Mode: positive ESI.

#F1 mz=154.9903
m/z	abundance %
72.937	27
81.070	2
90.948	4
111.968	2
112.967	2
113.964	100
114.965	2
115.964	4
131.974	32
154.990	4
Likely inorganic or metal-containing ion. (p = 0.80). Retention 3.2 min.

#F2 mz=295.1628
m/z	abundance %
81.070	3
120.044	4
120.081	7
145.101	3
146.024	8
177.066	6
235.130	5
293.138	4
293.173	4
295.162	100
Small ions: 81.070 C6H9+. Retention 3.2 min.

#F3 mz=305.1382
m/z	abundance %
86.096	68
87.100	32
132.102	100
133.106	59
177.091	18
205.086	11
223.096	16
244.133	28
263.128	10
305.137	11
Precursor loses C2H2O to 263.128. Small ions: 132.102 C6H14NO2+, 86.096 C5H12N+. Often a marker: 86.096 (leucine or isoleucine immonium); isomers are possible. Retention 3.3 min.

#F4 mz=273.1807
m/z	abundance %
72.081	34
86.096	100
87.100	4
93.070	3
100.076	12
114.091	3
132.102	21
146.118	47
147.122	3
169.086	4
Best ion formula, uncertain: C13H25N2O4+. The call may need more than this one scan. (p = 0.76). Retention 3.3 min.
Peaks: m/z 146.118 C7H16NO2+; m/z 132.102 C6H14NO2+; m/z 100.076 C5H10NO+; m/z 86.096 C5H12N+; m/z 72.081 C4H10N+

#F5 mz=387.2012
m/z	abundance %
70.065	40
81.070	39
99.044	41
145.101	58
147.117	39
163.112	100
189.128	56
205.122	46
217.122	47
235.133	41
Small ions: 163.112 C11H15O+, 147.117 C11H15+, 145.101 C11H13+, 99.044 C5H7O2+, 81.070 C6H9+, 70.065 C4H8N+. Often a marker: 70.065 (proline immonium); isomers are possible. Retention 3.3 min.

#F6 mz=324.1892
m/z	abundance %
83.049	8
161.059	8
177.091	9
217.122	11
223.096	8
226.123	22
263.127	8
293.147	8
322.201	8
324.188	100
Precursor loses CH5N to 293.147. Small ions: 83.049 C5H7O+. Retention 3.3 min.

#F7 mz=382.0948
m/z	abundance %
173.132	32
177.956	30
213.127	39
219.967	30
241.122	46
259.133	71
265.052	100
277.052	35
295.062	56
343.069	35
Small ions: 173.132 C13H17+. Retention 3.3 min.

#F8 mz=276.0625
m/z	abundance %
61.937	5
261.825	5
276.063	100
Best ion formula, uncertain: C15H11NNaO3+. This ion alone may not settle the call. Retention 3.4 min.

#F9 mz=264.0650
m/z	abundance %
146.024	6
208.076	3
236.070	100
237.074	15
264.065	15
Best ion formula, uncertain: C16H10NO3+. (p = 0.63). Retention 3.5 min.
Peaks: m/z 264.065 precursor; m/z 236.070 C15H10NO2+ (loss of CO)

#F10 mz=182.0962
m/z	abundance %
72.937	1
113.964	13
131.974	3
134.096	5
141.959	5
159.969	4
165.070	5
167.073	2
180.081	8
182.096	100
Best ion formula, uncertain: C13H12N+. May be an in-source fragment. Retention 3.5 min.

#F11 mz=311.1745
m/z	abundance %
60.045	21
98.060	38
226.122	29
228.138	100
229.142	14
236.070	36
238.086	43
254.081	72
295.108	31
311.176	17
Small ions: 98.060 C5H8NO+, 60.045 C2H6NO+. Retention 3.6 min.

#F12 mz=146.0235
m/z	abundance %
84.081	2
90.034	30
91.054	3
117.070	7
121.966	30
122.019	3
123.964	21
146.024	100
Likely inorganic or metal-containing ion. (p = 0.80). Retention 3.7 min.

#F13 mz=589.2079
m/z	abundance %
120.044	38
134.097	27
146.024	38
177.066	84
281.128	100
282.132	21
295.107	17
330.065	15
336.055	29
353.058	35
[2M+H]+ of C17H14N2O3, probably cyclopenin, CN1C(=O)c2ccccc2N=C(O)C12OC2c1ccccc1. This ion alone may not settle the call. (p = 0.81). Retention 3.7 min.
Peaks: m/z 295.107 C17H15N2O3+; m/z 281.128 C17H17N2O2+; m/z 177.066 C9H9N2O2+; m/z 134.097 C9H12N+; m/z 120.044 C7H6NO+

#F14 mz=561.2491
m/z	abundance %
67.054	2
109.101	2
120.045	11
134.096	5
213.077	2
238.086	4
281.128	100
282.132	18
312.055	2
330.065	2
[2M+H]+ of C17H16N2O2, probably cyclopeptine, CN1C(=O)c2ccccc2NC(=O)C1Cc1ccccc1. Class: Benzodiazepines. This ion alone may not settle the call. (p = 0.78). Retention 3.7 min.
Peaks: m/z 281.128 C17H17N2O2+; m/z 134.096 C9H12N+; m/z 120.045 C7H6NO+

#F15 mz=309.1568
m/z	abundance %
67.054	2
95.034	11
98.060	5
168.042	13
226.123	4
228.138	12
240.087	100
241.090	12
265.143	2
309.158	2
Best ion formula, uncertain: C17H22N2NaO2+. This ion alone may not settle the call. (p = 0.72). Retention 3.7 min.
Peaks: m/z 309.158 precursor; m/z 240.087 C12H13N2NaO2+•; m/z 228.138 C15H18NO+ (loss of C2H4NNaO); m/z 168.042 C9H7NNaO+; m/z 98.060 C5H8NO+

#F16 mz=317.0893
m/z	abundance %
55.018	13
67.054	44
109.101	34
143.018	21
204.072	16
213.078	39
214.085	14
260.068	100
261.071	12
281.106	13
[M+Na]+ of C17H14N2O3, probably cyclopenin, CN1C(=O)c2ccccc2N=C(O)C12OC2c1ccccc1. Class: Benzodiazepines. This ion alone may not settle the call. (p = 0.86). Retention 3.8 min.
Peaks: m/z 260.068 C15H11NNaO2+ (loss of C2H3NO); m/z 213.078 C13H11NO2+•; m/z 67.054 C5H7+; m/z 55.018 C3H3O+

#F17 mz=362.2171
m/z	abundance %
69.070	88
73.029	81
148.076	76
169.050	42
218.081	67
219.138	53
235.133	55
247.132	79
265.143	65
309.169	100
Best ion formula, uncertain: C17H32NO7+. (p = 0.79). Retention 3.9 min.
Peaks: m/z 309.169 C17H25O5+ (loss of 2 H2O + NH3); m/z 265.143 C15H21O4+ (loss of C2H11NO3); m/z 247.132 C15H19O3+; m/z 235.133 C14H19O3+; m/z 219.138 C14H19O2+; m/z 169.050 C8H9O4+; m/z 148.076 C9H10NO+; m/z 73.029 C3H5O2+; m/z 69.070 C5H9+

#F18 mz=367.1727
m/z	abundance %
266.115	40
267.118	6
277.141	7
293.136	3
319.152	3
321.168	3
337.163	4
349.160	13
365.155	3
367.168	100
Precursor loses CH2O to 337.163. Retention 3.9 min.

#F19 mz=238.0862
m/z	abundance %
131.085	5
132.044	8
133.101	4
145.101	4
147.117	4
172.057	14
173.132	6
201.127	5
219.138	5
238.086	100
No annotation. Retention 4.0 min.

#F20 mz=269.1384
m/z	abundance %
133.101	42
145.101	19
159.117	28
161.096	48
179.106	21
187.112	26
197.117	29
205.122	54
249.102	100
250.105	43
Likely formula C14H20O5 ([M+H]+, ion C14H21O5+). (p = 0.88). Retention 4.0 min.
Peaks: m/z 205.122 C13H17O2+ (loss of CH2O2 + H2O); m/z 197.117 C11H17O3+ (loss of C3H4O2); m/z 187.112 C13H15O+ (loss of CH6O4); m/z 179.106 C11H15O2+ (loss of C3H6O3); m/z 161.096 C11H13O+; m/z 159.117 C12H15+; m/z 145.101 C11H13+; m/z 133.101 C10H13+

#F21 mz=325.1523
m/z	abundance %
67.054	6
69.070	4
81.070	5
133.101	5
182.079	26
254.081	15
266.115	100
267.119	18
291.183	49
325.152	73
Best ion formula, uncertain: C17H22N2NaO3+. (p = 0.55). Retention 4.0 min.
Peaks: m/z 325.152 precursor; m/z 266.115 C15H17NNaO2+ (loss of C2H5NO); m/z 182.079 C7H13NNaO3+; m/z 133.101 C10H13+; m/z 81.070 C6H9+; m/z 69.070 C5H9+; m/z 67.054 C5H7+

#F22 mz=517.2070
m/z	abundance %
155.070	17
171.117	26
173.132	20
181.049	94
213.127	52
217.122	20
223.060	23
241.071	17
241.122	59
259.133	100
Best ion formula, uncertain: C27H33O10+. (p = 0.79). Retention 4.0 min.
Peaks: m/z 259.133 C16H19O3+; m/z 241.122 C16H17O2+; m/z 241.071 C11H13O6+; m/z 223.060 C11H11O5+; m/z 217.122 C14H17O2+; m/z 213.127 C15H17O+; m/z 181.049 C9H9O4+; m/z 173.132 C13H17+; m/z 171.117 C13H15+; m/z 155.070 C8H11O3+

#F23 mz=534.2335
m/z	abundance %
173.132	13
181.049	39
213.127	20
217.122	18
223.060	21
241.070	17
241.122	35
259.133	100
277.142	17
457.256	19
Best ion formula, uncertain: C27H36NO10+. (p = 0.80). Retention 4.1 min.
Peaks: m/z 259.133 C16H19O3+; m/z 241.122 C16H17O2+; m/z 241.070 C11H13O6+; m/z 223.060 C11H11O5+; m/z 217.122 C14H17O2+; m/z 213.127 C15H17O+; m/z 181.049 C9H9O4+; m/z 173.132 C13H17+

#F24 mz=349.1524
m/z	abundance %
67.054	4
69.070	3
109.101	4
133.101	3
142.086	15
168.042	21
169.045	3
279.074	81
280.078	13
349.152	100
Best ion formula, uncertain: C19H22N2NaO3+. This ion alone may not settle the call. (p = 0.77). Retention 4.1 min.
Peaks: m/z 349.152 precursor; m/z 279.074 C14H12N2NaO3+ (loss of C5H10); m/z 168.042 C9H7NNaO+; m/z 142.086 C7H12NO2+; m/z 133.101 C10H13+; m/z 109.101 C8H13+; m/z 69.070 C5H9+; m/z 67.054 C5H7+

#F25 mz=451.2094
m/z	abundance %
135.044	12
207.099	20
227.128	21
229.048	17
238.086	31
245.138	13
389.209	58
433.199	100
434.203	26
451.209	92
Best ion formula, uncertain: C25H32NaO6+. (p = 0.57). Retention 4.1 min.
Peaks: m/z 451.209 precursor; m/z 433.199 C25H30NaO5+ (loss of H2O); m/z 389.209 C24H30NaO3+ (loss of CH2O3); m/z 245.138 C12H21O5+; m/z 229.048 C11H10NaO4+; m/z 227.128 C12H19O4+; m/z 207.099 C10H16NaO3+; m/z 135.044 C8H7O2+

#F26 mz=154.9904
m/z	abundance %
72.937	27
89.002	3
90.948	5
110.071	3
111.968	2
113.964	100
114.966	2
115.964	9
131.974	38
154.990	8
Likely inorganic or metal-containing ion. (p = 0.80). Retention 4.1 min.

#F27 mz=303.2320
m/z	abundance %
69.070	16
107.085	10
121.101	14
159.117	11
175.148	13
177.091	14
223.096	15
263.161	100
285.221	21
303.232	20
Ion formula C20H31O2+; adduct and structure open. Retention 4.1 min.

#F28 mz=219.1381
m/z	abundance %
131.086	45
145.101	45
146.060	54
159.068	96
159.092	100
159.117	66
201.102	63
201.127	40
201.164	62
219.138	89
Ion formula C14H19O2+; adduct and structure open. (p = 0.96). Retention 4.2 min.
Peaks: m/z 219.138 precursor; m/z 201.127 C14H17O+ (loss of H2O); m/z 159.117 C12H15+ (loss of C2H4O2); m/z 145.101 C11H13+ (loss of C3H6O2); m/z 131.086 C10H11+ (loss of C4H8O2)

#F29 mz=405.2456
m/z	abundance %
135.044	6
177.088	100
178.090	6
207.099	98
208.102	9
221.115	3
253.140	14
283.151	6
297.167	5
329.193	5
[M+H]+ of C16H32N6O6, probably CCOCN(COC)c1nc(N(COC)COC)nc(N(COC)COC)n1. Class: Organonitrogen compounds. (p = 0.70). Retention 4.2 min.
Possible structures for C16H32N6O6 [M+H]+ (probability): CCOCN(COC)c1nc(N(COC)COC)nc(N(COC)COC)n1 70%; none of these 30%
Peaks: m/z 329.193 C13H25N6O4+ (loss of C3H8O2); m/z 253.140 C9H21N2O6+; m/z 207.099 C8H11N6O+; m/z 177.088 C7H9N6+; m/z 135.044 C8H7O2+

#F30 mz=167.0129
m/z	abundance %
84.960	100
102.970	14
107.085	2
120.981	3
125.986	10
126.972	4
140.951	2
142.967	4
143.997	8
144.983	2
Likely inorganic or metal-containing ion. (p = 0.80). Retention 4.3 min.

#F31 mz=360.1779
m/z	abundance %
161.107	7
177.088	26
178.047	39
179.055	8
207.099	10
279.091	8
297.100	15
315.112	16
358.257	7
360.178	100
Best ion formula, uncertain: C18H27NNaO5+. (p = 0.67). Retention 4.3 min.
Peaks: m/z 360.178 precursor; m/z 207.099 C10H16NaO3+; m/z 178.047 C7H9NNaO3+; m/z 177.088 C9H14NaO2+

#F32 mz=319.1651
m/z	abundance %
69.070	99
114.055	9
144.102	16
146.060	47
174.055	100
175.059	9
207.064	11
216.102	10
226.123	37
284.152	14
Likely formula C17H22N2O4 ([M+H]+, ion C17H23N2O4+). (p = 0.83). Retention 4.3 min.
Peaks: m/z 284.152 C17H20N2O2+•; m/z 226.123 C15H16NO+ (loss of C2H7NO3); m/z 216.102 C13H14NO2+; m/z 207.064 C11H11O4+; m/z 174.055 C10H8NO2+; m/z 146.060 C9H8NO+; m/z 144.102 C7H14NO2+; m/z 114.055 C5H8NO2+; m/z 69.070 C5H9+

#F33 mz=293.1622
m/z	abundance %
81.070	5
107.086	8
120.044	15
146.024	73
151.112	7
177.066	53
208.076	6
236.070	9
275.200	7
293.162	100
Ion formula C17H22N2NaO+; adduct and structure open. This ion alone may not settle the call. Retention 4.3 min.

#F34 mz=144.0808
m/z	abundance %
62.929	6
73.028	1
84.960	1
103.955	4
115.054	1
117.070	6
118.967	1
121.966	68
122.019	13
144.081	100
Likely inorganic or metal-containing ion. (p = 0.80). Retention 4.3 min.

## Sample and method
Organisms in the study include: Alternaria sp. CIGOM4, Penicillium echinulatum CONTIG4, Biatriospora sp. CIGOM2, Penicillium sp. CIGOM10
Mass spectrometer: Q Exactive Plus
Material: rice culture organic extract
Study: CIGOM SELECTED 15 g 20210726 MASSIVE
Keywords: marine fungi, deep-sea sediments, metabolomics
Accession: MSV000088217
